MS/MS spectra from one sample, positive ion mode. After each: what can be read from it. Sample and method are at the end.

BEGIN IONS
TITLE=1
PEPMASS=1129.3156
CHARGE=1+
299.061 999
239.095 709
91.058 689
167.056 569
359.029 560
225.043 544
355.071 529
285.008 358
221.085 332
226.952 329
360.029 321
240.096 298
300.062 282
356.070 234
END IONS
Reads as siloxane background ion. Confidence 0.95. Elutes at 12.8 min.

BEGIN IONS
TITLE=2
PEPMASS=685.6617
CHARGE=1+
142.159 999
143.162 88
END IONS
Formula candidates: C45H85N2O2+ (score 0.27, explains 73%). Elutes at 12.1 min.

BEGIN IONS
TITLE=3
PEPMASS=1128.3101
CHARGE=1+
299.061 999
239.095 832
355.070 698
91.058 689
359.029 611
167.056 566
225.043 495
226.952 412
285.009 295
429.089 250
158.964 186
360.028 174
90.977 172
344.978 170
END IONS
Reads as siloxane background ion. Confidence 0.95. Elutes at 12.3 min.

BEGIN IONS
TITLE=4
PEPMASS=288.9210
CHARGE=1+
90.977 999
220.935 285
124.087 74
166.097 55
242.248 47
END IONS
Reads as inorganic or metal-containing ion. Confidence 0.80. Elutes at 8.7 min.

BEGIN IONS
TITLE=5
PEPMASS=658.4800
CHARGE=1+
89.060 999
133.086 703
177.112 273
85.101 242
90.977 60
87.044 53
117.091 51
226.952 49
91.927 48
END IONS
Not annotated. Elutes at 10.8 min.

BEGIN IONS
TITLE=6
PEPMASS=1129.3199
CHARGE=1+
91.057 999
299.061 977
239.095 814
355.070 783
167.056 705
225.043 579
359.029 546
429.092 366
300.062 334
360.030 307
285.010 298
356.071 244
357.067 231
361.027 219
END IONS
Reads as siloxane background ion. Confidence 0.95. Elutes at 12.0 min.

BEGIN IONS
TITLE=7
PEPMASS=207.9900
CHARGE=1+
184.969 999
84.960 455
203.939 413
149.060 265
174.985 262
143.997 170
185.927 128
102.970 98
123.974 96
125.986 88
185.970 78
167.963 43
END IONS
Reads as inorganic or metal-containing ion. Confidence 0.80. Elutes at 0.6 min.

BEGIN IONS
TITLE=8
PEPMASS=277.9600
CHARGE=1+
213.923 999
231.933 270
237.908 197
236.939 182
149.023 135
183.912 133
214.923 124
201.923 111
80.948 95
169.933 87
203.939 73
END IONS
Reads as inorganic or metal-containing ion. Confidence 0.80. Elutes at 14.4 min.

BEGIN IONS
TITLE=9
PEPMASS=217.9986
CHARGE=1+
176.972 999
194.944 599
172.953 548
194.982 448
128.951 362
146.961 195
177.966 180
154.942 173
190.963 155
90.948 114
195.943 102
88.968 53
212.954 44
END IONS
Reads as inorganic or metal-containing ion. Confidence 0.80. Elutes at 13.6 min.

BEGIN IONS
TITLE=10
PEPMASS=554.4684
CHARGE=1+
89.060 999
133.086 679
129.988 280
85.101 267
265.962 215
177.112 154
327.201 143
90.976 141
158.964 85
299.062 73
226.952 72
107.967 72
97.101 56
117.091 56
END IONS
No annotation. Elutes at 11.6 min.

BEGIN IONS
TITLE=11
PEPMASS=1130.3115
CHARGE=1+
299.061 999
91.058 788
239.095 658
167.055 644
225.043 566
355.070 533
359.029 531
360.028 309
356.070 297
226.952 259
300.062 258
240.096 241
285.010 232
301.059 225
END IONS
Reads as siloxane background ion. Confidence 0.95. Elutes at 12.2 min.

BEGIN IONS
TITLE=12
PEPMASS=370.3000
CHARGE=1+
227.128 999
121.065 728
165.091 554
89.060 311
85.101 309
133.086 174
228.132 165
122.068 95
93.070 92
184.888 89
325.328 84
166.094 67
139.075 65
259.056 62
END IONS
No annotation. Elutes at 10.7 min.

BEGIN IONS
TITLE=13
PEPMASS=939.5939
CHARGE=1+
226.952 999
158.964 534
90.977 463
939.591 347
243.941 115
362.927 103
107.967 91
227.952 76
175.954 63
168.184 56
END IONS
Ion formula probably C56H84NaO10+. This scan alone may not settle the call. Much of the strong signal is not assigned to this ion. Elutes at 11.9 min.

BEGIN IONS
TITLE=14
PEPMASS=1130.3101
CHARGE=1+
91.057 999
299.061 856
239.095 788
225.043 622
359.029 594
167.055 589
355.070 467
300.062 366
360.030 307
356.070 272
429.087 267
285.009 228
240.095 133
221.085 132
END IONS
Reads as siloxane background ion. Confidence 0.95. Elutes at 11.7 min.

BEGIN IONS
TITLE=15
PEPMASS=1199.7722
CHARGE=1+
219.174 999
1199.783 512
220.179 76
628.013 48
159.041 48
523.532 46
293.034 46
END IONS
Tentatively Antioxidant 1010, CC(C)(C)c1cc(CCC(=O)OCC(COC(=O)CCc2cc(C(C)(C)C)c(O)c(C(C)(C)C)c2)(COC(=O)CCc2cc(C(C)(C)C)c(O)c(C(C)(C)C)c2)COC(=O)CCc2cc(C(C)(C)C)c(O)c(C(C)(C)C)c2)cc(C(C)(C)C)c1O (C73H108O12, [M+Na]+). Confidence 0.61. Elutes at 12.0 min.
Candidates for C73H108O12 [M+Na]+, with the chance of each: Antioxidant 1010, CC(C)(C)c1cc(CCC(=O)OCC(COC(=O)CCc2cc(C(C)(C)C)c(O)c(C(C)(C)C)c2)(COC(=O)CCc2cc(C(C)(C)C)c(O)c(C(C)(C)C)c2)COC(=O)CCc2cc(C(C)(C)C)c(O)c(C(C)(C)C)c2)cc(C(C)(C)C)c1O: 0.61; none of these: 0.39
Annotated peaks: 159.041: C8H8NaO2+; 219.174: C15H23O+; 1199.783: C73H108NaO12+ precursor

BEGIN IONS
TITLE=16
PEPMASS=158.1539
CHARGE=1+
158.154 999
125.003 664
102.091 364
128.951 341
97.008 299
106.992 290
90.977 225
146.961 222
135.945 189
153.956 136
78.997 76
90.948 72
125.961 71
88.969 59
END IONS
Ion formula probably C9H20NO+. Much of the strong signal is not assigned to this ion. Elutes at 8.3 min.

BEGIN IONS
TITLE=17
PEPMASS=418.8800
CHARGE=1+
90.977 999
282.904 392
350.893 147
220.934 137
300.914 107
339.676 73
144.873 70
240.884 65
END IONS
Reads as inorganic or metal-containing ion. Confidence 0.80. Elutes at 5.9 min.

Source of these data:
MS platform: Q Exactive
Study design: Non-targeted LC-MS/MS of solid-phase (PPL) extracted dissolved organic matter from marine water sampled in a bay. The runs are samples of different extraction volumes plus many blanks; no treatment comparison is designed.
Run type: blank
Method: positive mode
Title: Marine DOM Hawaii K-Bay Survey
Accession: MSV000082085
